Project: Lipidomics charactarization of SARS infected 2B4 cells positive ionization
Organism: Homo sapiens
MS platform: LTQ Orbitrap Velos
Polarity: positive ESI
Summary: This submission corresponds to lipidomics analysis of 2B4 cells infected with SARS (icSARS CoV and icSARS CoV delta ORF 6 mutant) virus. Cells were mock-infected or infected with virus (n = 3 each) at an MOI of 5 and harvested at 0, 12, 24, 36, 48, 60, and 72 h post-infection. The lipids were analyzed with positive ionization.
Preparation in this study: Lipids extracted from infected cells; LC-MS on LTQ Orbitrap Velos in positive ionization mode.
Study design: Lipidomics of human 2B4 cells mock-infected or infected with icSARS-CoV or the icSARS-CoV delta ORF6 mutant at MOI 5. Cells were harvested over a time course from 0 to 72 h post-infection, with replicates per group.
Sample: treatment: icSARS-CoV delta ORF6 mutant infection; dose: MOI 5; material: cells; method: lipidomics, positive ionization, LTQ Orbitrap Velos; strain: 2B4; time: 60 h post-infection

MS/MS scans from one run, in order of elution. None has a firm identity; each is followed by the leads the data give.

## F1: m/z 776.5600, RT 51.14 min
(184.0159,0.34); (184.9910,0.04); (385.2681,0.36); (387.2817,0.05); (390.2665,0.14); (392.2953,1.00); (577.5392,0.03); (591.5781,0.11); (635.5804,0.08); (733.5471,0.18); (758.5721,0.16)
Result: Ion formula probably C45H79NO7P+. A better scan would help confirm this. Confidence 0.72.

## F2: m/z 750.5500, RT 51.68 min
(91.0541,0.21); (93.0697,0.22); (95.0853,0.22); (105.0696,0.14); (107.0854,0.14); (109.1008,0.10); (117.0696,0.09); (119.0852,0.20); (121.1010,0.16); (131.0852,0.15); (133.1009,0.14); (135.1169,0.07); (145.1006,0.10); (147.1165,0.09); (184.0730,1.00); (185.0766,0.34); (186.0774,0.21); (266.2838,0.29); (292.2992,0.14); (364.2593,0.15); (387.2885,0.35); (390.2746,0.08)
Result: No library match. Formula: undetermined. By mass alone: 95.0853 C7H11+, 93.0697 C7H9+, 91.0541 C7H7+.

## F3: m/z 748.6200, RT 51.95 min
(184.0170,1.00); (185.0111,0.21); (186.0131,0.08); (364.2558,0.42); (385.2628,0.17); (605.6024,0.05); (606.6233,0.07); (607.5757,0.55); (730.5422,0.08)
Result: Ion formula probably C42H87NO7P+. A better scan would help confirm this.

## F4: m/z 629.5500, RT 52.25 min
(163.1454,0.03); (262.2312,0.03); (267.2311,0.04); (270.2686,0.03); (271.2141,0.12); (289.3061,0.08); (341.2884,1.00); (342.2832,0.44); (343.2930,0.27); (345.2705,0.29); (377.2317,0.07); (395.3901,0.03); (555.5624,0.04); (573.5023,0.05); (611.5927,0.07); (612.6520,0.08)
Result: Ion formula probably C41H73O4+. Much of the strong signal is not assigned to this ion.

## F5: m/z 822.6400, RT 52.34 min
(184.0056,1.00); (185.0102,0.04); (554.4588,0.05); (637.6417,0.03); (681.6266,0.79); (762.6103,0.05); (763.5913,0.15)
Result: Ion formula probably C48H89NO7P+.

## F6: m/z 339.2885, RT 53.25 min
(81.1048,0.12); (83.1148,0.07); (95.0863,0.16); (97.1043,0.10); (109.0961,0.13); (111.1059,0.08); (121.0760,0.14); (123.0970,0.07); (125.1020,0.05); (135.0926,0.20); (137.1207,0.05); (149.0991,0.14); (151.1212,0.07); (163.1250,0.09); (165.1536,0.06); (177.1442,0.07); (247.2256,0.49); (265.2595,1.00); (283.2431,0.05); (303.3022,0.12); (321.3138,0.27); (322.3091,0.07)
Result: Fragments: 247.2256 C14H31O3+, 95.0863 C7H11+. Ion formula probably C21H39O3+. Much of the strong signal is not assigned to this ion.

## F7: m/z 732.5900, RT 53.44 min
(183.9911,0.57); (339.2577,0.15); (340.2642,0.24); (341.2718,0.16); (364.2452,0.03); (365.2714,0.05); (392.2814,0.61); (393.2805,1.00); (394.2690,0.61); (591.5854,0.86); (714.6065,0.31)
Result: Ion formula probably C41H83NO7P+. A better scan would help confirm this. Confidence 0.54.

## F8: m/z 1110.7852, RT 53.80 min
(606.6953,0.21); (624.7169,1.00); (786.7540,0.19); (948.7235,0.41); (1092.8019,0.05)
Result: Ion formula probably C58H112NO18+. A better scan would help confirm this.

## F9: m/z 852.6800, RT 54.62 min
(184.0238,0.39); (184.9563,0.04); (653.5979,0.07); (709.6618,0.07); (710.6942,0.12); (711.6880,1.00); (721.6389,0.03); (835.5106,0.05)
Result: Ion formula probably C50H95NO7P+. A better scan would help confirm this. Confidence 0.70.

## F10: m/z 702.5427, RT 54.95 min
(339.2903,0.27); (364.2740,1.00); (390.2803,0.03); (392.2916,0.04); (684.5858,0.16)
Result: Ion formula probably C39H77NO7P+. Likely class: Glycerophospholipids. Confidence 0.87.

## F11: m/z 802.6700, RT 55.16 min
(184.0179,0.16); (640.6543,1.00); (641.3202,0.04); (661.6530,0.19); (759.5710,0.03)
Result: Ion formula probably C46H92NO9+. Confidence 0.54.

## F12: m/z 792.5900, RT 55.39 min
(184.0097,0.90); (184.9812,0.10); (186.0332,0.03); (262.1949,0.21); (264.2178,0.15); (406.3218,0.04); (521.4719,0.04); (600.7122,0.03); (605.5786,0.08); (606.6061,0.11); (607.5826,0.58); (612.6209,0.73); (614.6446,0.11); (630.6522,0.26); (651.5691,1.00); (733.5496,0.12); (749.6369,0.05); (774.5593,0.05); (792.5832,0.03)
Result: Ion formula probably C46H83NO7P+.

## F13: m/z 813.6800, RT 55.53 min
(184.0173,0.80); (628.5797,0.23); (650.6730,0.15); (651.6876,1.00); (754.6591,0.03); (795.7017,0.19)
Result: A weak lead: SM 42:2;O2, C47H93N2O6P, [M+H]+. A better scan would help confirm this. Confidence 0.59.

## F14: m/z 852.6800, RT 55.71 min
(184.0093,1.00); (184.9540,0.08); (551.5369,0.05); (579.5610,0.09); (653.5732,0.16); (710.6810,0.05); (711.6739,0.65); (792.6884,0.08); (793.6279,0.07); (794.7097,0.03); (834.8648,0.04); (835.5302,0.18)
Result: Ion formula probably C50H95NO7P+. A better scan would help confirm this.

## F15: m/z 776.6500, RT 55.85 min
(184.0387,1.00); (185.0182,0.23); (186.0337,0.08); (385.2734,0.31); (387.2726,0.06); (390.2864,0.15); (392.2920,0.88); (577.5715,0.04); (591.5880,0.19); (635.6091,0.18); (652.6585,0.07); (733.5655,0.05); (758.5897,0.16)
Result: Ion formula probably C44H91NO7P+. A better scan would help confirm this. Confidence 0.64.

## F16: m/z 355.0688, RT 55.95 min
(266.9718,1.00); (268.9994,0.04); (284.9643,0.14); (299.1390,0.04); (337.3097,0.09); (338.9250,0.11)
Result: Likely inorganic or metal-containing ion. Confidence 0.80.

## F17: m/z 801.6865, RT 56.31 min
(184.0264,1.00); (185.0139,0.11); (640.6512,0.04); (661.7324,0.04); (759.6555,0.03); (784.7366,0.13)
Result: Ion formula probably C46H94N2O6P+. A better scan would help confirm this.

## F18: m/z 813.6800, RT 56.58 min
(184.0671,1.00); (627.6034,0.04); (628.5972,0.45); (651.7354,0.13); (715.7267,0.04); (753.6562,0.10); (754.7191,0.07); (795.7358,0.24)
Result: Ion formula probably C47H94N2O6P+. A better scan would help confirm this. Much of the strong signal is not assigned to this ion.

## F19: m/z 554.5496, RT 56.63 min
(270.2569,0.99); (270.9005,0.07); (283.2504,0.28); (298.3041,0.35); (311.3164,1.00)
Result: Ion formula probably C35H72NO3+.

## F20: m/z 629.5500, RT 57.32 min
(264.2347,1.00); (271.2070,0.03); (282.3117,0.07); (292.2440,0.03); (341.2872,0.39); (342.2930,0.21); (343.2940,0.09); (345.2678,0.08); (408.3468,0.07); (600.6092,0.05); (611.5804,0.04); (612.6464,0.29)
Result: Ion formula probably C41H73O4+. Much of the strong signal is not assigned to this ion.

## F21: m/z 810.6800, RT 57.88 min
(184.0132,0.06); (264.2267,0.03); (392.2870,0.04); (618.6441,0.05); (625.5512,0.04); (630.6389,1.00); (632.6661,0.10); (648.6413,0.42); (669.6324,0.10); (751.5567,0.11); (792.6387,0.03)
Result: Composition C48H92NO8+; not identified further. A better scan would help confirm this.

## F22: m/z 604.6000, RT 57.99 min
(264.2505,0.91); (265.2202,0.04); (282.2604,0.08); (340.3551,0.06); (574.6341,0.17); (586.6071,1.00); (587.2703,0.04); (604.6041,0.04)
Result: Composition C40H78NO2+; not identified further. A better scan would help confirm this. Much of the strong signal is not assigned to this ion.
